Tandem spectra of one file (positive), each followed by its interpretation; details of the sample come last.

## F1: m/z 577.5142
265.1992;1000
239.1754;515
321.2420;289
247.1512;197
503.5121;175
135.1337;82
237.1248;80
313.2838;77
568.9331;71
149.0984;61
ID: Best ion formula, uncertain: C37H69O4+. A better scan would help confirm this. Retention 4714 s.

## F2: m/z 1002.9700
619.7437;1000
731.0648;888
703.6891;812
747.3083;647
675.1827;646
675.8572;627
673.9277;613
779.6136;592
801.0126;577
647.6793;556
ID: Best ion formula, uncertain: C65H128NO5+. A better scan would help confirm this. Retention 4577 s.

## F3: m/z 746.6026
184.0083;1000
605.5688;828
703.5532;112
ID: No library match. Formula candidates: C42H85NO7P+ (78% of fragment height). Top candidate: [M+H]+ of C42H84NO7P. Retention 4652 s.

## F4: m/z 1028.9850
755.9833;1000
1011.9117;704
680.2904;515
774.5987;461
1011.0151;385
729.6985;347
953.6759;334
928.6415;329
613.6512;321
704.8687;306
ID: Best ion formula, uncertain: C67H130NO5+. A better scan would help confirm this. Retention 4581 s.

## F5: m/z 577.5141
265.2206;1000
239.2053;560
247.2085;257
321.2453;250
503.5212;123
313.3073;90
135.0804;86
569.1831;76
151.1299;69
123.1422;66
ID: Best ion formula, uncertain: C37H69O4+. Retention 4650 s.

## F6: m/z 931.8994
675.6969;1000 "C46H91O2+"
647.6537;573
579.5722;134 "C38H75O3+"
649.6924;67
287.0049;55
632.6562;48
551.5894;46
619.7722;40
563.6194;37
ID: Best ion formula, uncertain: C61H119O5+. Retention 4553 s.

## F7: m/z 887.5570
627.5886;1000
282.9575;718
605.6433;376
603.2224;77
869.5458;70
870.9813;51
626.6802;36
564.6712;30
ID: The ion is C45H85NaO13P+. A better scan would help confirm this. Retention 4644 s.

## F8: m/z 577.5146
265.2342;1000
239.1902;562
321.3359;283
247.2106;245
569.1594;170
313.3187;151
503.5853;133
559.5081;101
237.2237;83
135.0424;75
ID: Best ion formula, uncertain: C37H69O4+. A better scan would help confirm this. Retention 4589 s.

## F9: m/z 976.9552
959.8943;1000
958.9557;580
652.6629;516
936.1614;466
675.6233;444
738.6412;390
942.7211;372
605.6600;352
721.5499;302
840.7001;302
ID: Best ion formula, uncertain: C63H126NO5+. A better scan would help confirm this. Retention 4611 s.

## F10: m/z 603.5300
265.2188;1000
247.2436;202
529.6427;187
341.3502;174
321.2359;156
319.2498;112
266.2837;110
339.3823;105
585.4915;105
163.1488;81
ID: The ion is C39H71O4+. A better scan would help confirm this. Retention 4583 s.

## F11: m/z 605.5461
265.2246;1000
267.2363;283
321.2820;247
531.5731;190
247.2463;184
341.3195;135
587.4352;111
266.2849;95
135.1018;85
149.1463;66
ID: Best ion formula, uncertain: C39H73O4+. A better scan would help confirm this. Retention 4692 s.

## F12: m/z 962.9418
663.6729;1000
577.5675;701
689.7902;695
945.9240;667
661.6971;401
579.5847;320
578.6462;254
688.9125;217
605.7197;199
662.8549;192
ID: Best ion formula, uncertain: C62H124NO5+. A better scan would help confirm this. Retention 4592 s.

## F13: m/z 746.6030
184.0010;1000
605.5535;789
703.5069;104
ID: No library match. Formula candidates: C42H85NO7P+ (80% of fragment height); C49H80NO4+ (76% of fragment height). Retention 4715 s.

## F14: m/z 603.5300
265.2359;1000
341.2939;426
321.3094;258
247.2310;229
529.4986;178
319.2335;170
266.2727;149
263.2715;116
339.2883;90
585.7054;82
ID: The ion is C39H71O4+. A better scan would help confirm this. Some main peaks are unassigned, so the spectrum may be mixed. Retention 4647 s.

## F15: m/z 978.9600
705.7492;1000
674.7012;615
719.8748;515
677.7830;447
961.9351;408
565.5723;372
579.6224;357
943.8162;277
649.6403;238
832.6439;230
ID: Best ion formula, uncertain: C63H126NO5+. What was isolated is the M+2 isotope of that ion. Retention 4623 s.

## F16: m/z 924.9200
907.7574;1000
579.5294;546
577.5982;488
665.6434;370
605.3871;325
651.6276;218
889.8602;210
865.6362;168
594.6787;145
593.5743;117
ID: Best ion formula, uncertain: C59H120NO5+. What was isolated is the M+2 isotope of that ion. Retention 4630 s.

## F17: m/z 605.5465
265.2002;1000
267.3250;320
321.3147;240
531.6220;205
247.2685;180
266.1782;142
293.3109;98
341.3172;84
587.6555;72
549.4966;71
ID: Best ion formula, uncertain: C39H73O4+. A better scan would help confirm this. Retention 4566 s.

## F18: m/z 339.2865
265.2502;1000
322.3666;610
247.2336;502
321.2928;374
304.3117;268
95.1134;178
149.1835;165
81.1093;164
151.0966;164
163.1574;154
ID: The ion is C21H39O3+. A better scan would help confirm this. Some main peaks are unassigned, so the spectrum may be mixed. Retention 4658 s.

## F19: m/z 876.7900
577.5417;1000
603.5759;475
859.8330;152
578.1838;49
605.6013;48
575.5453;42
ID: Best ion formula, uncertain: C55H106NO6+. Likely class: Glycerolipids. A better scan would help confirm this. Confidence 0.87. Retention 4655 s.

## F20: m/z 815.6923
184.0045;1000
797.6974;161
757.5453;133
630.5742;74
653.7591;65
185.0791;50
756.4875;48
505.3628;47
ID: Best ion formula, uncertain: C47H96N2O6P+. Retention 4664 s.

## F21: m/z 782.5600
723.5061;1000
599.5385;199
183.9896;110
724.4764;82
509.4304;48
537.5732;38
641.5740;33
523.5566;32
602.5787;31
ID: Best ion formula, uncertain: C44H81NO8P+. A better scan would help confirm this. Some main peaks are unassigned, so the spectrum may be mixed. Retention 4665 s.

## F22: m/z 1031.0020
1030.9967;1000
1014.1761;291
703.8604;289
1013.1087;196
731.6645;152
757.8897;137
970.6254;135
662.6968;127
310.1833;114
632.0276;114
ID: Best ion formula, uncertain: C67H132NO5+. A better scan would help confirm this. Retention 4639 s.

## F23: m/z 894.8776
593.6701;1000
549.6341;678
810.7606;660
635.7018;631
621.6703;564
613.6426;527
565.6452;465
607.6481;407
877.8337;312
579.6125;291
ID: Best ion formula, uncertain: C57H116NO5+. A better scan would help confirm this. Retention 4598 s.

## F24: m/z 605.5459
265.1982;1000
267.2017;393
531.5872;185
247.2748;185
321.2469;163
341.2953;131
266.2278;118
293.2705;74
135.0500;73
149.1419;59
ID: Best ion formula, uncertain: C39H73O4+. A better scan would help confirm this. Retention 4629 s.

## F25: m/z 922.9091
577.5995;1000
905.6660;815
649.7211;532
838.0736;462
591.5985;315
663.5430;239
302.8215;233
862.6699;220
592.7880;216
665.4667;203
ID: Best ion formula, uncertain: C59H120NO5+. A better scan would help confirm this. Retention 4672 s.

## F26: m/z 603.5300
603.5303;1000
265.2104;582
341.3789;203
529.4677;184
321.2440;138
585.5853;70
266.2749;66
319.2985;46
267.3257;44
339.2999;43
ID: Best ion formula, uncertain: C39H71O4+. Retention 4709 s.

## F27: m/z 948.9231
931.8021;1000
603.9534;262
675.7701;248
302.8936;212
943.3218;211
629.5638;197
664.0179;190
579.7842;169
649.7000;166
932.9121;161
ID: Best ion formula, uncertain: C61H122NO5+. A better scan would help confirm this. Some main peaks are unassigned, so the spectrum may be mixed. Retention 4599 s.

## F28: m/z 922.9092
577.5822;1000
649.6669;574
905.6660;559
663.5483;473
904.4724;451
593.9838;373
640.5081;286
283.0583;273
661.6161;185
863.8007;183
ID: Best ion formula, uncertain: C59H120NO5+. A better scan would help confirm this. Retention 4615 s.

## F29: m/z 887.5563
627.6021;1000
282.9691;689
605.5982;397 "C44H77+"
603.4367;120 "C33H64O7P+"
343.2951;88 "C24H39O+"
645.5912;54
870.6118;37
756.5319;34
ID: Tentatively the lipid PI 38:4 (C47H83O13P, [M+H]+). A better scan would help confirm this. Confidence 0.68. Retention 4708 s.

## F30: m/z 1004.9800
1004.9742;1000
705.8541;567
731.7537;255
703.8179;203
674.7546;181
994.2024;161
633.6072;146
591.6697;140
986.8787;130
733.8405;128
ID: Best ion formula, uncertain: C65H128NO5+. What was isolated is the M+2 isotope of that ion. Retention 4585 s.

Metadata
Organism or sample type: Homo sapiens
MS platform: LTQ Orbitrap Velos
Preparation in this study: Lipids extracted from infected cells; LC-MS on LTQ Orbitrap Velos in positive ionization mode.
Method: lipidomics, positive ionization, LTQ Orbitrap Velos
Treatment: icSARS-CoV infection
Dose: MOI 5
Material: cells
Time: 60 h post-infection
Strain: 2B4
Title: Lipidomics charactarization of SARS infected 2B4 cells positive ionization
Keywords: proteomics
